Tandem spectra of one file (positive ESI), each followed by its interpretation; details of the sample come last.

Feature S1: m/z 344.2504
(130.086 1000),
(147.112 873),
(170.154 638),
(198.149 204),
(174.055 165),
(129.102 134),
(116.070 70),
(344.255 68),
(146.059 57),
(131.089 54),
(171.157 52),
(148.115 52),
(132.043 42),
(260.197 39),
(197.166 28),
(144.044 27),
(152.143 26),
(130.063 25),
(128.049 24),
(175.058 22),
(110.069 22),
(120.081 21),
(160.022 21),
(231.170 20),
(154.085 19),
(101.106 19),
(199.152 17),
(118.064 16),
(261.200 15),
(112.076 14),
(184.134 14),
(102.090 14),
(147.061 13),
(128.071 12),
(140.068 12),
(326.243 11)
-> Ion C17H34N3O4+, likely [M+H]+ of C17H33N3O4; structure open. Retention time: 293 s.
Annotated peaks: m/z 116.070 C5H10NO2+ | m/z 130.086 C6H12NO2+ | m/z 132.043 C8H6NO+ | m/z 146.059 C9H8NO+ | m/z 147.112 C6H15N2O2+ | m/z 170.154 C10H20NO+ | m/z 174.055 C10H8NO2+ | m/z 198.149 C11H20NO2+ | m/z 344.255 precursor

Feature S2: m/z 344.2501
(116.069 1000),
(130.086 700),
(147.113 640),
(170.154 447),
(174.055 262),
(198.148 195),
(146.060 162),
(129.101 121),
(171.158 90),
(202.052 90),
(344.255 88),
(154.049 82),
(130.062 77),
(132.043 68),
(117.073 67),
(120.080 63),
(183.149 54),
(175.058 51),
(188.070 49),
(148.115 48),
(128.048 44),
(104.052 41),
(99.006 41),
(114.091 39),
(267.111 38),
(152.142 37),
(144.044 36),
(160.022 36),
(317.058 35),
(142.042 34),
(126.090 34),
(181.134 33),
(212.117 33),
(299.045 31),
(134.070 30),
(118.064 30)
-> Ion C17H34N3O4+, likely [M+H]+ of C17H33N3O4; structure open. Retention time: 289 s.
Annotated peaks: m/z 116.069 C5H10NO2+ | m/z 120.080 C8H10N+ | m/z 128.048 C9H6N+ | m/z 130.086 C6H12NO2+ | m/z 132.043 C8H6NO+ | m/z 146.060 C9H8NO+ | m/z 147.113 C6H15N2O2+ | m/z 154.049 C7H8NO3+ | m/z 170.154 C10H20NO+ | m/z 174.055 C10H8NO2+ | m/z 183.149 C10H19N2O+ | m/z 188.070 C11H10NO2+ | m/z 198.148 C11H20NO2+ | m/z 344.255 precursor

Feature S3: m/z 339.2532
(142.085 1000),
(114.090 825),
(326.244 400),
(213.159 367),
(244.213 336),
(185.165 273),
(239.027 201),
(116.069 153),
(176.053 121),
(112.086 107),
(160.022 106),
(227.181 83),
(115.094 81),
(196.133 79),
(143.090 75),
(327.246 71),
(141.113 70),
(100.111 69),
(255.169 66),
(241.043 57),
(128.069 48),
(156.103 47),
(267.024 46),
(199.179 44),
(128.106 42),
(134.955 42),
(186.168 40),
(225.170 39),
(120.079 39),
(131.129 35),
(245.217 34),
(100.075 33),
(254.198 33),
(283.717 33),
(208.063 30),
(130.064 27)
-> Small ions: 116.069 C5H10NO2+, 100.111 C6H14N+. Retention time: 326 s.

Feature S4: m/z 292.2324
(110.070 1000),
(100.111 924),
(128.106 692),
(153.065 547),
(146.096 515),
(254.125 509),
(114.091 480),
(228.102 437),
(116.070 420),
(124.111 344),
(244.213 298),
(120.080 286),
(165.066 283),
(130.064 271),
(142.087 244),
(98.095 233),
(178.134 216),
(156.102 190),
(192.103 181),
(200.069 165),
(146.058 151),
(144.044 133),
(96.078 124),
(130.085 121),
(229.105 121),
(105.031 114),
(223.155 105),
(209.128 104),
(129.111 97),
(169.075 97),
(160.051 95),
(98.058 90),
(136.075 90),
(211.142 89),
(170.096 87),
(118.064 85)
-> Small ions: 100.111 C6H14N+, 98.095 C6H12N+. Retention time: 294 s.

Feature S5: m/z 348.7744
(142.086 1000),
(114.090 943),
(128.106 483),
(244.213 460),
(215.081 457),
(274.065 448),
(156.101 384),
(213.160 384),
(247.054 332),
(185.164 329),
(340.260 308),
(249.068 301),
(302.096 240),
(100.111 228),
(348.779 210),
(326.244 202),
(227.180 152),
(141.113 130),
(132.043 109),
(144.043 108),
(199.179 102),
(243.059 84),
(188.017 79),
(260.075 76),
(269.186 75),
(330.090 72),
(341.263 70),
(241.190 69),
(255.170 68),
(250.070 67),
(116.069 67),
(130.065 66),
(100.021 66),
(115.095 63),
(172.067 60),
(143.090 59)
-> Small ions: 116.069 C5H10NO2+, 100.111 C6H14N+. Retention time: 331 s.

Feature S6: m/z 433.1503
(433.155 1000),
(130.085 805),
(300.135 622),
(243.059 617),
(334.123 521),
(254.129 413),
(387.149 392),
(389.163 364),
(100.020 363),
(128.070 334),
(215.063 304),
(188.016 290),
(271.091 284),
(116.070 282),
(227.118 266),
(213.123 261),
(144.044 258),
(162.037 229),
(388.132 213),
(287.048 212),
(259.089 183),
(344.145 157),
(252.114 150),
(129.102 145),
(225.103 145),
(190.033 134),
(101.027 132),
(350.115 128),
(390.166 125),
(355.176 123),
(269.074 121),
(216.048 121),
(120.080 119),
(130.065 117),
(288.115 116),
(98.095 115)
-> Ranked ion formulas (unconfirmed): C20H25N4O5S+ (score 0.14, explains 100%). Losses from the precursor: CO2 to 389.163, CH3NO to 388.132. Small ions: 116.070 C5H10NO2+, 98.095 C6H12N+. Retention time: 306 s.

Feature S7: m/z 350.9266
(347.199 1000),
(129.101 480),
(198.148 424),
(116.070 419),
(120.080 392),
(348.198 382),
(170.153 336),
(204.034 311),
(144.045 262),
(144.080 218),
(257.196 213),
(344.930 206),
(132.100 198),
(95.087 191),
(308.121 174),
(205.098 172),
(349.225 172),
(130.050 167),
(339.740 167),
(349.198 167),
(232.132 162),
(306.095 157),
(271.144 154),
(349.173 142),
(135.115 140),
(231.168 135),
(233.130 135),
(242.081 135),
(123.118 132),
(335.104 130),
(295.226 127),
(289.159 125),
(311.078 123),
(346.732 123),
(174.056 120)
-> Small ions: 116.070 C5H10NO2+, 95.087 C7H11+. Retention time: 364 s.

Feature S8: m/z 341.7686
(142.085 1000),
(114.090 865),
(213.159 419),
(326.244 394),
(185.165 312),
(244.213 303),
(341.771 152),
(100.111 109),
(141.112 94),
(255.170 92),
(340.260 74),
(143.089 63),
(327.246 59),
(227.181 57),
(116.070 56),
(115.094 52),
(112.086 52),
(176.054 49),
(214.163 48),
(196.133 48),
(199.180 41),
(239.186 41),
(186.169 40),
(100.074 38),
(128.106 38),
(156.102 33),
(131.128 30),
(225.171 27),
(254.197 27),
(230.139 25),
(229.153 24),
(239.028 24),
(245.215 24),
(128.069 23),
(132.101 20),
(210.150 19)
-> Small ions: 116.070 C5H10NO2+, 100.111 C6H14N+. Retention time: 325 s.

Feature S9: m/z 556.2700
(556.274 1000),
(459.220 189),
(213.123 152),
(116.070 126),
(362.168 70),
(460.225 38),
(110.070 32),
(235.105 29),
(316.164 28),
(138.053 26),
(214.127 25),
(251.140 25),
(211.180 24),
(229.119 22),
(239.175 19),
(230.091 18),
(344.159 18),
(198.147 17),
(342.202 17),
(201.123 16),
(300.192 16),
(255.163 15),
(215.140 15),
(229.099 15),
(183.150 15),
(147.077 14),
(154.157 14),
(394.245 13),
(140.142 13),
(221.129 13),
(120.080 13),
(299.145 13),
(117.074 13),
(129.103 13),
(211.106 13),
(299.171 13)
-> Ion C26H39N5NaO7+, likely [M+Na]+ of C26H39N5O7; structure open. Retention time: 296 s.
Annotated peaks: m/z 110.070 C5H8N3+ | m/z 116.070 C5H10NO2+ | m/z 140.142 C9H18N+ | m/z 154.157 C10H20N+ | m/z 211.180 C12H23N2O+ | m/z 556.274 precursor

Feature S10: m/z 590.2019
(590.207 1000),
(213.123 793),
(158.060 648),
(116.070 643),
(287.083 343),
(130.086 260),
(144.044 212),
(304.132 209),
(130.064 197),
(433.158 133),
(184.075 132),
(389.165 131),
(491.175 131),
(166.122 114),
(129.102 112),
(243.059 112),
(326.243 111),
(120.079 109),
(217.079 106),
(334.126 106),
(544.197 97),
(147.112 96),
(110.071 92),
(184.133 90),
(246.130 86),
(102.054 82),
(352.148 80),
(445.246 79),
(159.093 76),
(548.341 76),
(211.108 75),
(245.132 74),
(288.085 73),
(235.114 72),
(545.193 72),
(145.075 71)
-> Losses from the precursor: CH2O2 to 544.197. Small ions: 116.070 C5H10NO2+, 102.054 C4H8NO2+. Retention time: 323 s.

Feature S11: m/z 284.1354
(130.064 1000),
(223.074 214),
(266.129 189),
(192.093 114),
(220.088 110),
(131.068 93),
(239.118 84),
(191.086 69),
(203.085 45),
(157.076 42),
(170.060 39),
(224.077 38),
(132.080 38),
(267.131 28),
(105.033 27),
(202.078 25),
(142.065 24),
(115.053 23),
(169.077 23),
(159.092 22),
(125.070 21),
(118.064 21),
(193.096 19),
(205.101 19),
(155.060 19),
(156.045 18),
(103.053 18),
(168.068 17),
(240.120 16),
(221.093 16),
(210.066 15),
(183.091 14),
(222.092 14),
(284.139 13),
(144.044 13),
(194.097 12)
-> Reads as calcium adduct ion (CaC10H25N2O3Na+). Retention time: 300 s.

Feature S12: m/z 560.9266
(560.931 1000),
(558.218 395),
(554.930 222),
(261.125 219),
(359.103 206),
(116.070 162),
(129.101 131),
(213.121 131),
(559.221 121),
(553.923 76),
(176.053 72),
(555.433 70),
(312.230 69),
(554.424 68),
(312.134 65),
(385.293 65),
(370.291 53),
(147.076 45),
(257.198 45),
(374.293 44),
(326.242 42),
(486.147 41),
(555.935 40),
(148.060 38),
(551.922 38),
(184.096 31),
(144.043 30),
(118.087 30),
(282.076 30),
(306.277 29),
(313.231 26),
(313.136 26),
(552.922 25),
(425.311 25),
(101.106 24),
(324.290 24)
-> Small ions: 118.087 C5H12NO2+, 116.070 C5H10NO2+, 101.106 C5H13N2+. Retention time: 369 s.

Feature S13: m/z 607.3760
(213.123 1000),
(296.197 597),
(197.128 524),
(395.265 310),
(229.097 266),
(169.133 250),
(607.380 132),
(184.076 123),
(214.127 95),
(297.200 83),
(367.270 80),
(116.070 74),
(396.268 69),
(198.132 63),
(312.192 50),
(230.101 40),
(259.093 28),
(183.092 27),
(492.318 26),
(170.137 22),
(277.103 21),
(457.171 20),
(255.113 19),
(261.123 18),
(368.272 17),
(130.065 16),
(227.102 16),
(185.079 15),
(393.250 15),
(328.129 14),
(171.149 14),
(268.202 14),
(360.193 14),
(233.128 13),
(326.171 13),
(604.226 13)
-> Tentatively CC(C)C(NC(=O)C1CCCN1)C(=O)NC(C(=O)NC(C(=O)N1CCCC1C(=O)N1CCCC1C(=O)O)C(C)C)C(C)C or a related isomer (C30H50N6O7, [M+H]+). Class: Polypeptides. Retention time: 284 s.
Annotated peaks: m/z 116.070 C5H10NO2+ | m/z 169.133 C9H17N2O+ | m/z 184.076 C12H10NO+ | m/z 197.128 C10H17N2O2+ | m/z 213.123 C10H17N2O3+ | m/z 229.097 C13H13N2O2+ | m/z 607.380 precursor
Ranked candidates for C30H50N6O7 [M+H]+: CC(C)C(NC(=O)C1CCCN1)C(=O)NC(C(=O)NC(C(=O)N1CCCC1C(=O)N1CCCC1C(=O)O)C(C)C)C(C)C 0.63 | CC(C)C(N)C(=O)N1CCCC1C(=O)NC(C(=O)NC(C(=O)N1CCCC1C(=O)N1CCCC1C(=O)O)C(C)C)C(C)C (in silico) 0.04 | something else 0.33

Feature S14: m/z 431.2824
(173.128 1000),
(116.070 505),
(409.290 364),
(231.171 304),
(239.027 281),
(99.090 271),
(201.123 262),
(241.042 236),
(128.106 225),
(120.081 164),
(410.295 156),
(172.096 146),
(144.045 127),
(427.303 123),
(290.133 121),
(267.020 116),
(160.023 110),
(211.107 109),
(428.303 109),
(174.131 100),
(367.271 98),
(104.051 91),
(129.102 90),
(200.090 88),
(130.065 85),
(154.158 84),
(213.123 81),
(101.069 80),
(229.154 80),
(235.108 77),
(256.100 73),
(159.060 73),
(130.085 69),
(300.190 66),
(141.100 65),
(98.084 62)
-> Ion C20H39N4O6+, likely [M+H]+ of C20H38N4O6; structure open. This scan alone may not settle the call. Retention time: 327 s.
Annotated peaks: m/z 99.090 C5H11N2+ | m/z 101.069 C4H9N2O+ | m/z 116.070 C5H10NO2+ | m/z 120.081 C8H10N+ | m/z 128.106 C7H14NO+ | m/z 130.065 C9H8N+ | m/z 130.085 C6H12NO2+ | m/z 141.100 C7H13N2O+ | m/z 144.045 C9H6NO+ | m/z 154.158 C10H20N+ | m/z 160.023 C5H6NO5+ | m/z 172.096 C8H14NO3+ | m/z 173.128 C8H17N2O2+ | m/z 200.090 C9H14NO4+ | m/z 201.123 C9H17N2O3+ | m/z 211.107 C10H15N2O3+ | m/z 213.123 C10H17N2O3+ | m/z 229.154 C11H21N2O3+ | m/z 290.133 C11H20N3O6+ | m/z 300.190 C14H26N3O4+ | m/z 367.271 C19H35N4O3+ (CH2O2 + H2O lost)
Ranked candidates for C20H38N4O6 [M+H]+: CC(C)CC(NC(=O)C(NC(=O)C(NC(=O)C(N)C(C)O)C(C)C)C(C)C)C(=O)O (in silico) 0.07 | CCC(C)C(NC(=O)C(NC(=O)C(NC(=O)C(N)C(C)O)C(C)C)C(C)C)C(=O)O (in silico) 0.06 | something else 0.87

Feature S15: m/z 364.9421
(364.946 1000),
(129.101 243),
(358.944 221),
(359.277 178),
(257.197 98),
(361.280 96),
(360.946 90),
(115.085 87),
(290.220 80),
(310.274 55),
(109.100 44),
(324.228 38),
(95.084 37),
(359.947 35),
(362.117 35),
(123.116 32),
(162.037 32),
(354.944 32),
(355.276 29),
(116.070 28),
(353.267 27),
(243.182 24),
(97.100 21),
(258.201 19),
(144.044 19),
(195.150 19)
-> Small ions: 116.070 C5H10NO2+, 115.085 C5H11N2O+, 97.100 C7H13+. Retention time: 357 s.

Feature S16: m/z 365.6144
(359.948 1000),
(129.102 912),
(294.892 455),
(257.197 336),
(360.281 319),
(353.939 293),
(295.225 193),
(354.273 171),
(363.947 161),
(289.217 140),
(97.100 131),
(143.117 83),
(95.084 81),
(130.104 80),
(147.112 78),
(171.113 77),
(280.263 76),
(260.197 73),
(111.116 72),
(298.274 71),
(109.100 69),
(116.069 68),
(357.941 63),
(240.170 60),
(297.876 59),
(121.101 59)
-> Small ions: 121.101 C9H13+, 116.069 C5H10NO2+, 111.116 C8H15+, 97.100 C7H13+. Retention time: 348 s.

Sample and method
Sample origin: Photorhabdus or Xenorhabdus
Acquired on: impact
Preparation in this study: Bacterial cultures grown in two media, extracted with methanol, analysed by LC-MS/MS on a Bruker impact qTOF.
Method: Bruker impact qTOF LC-MS/MS
Extract: methanol
Material: bacterial culture extract
Project: PhotoXeno Thai screen
Repository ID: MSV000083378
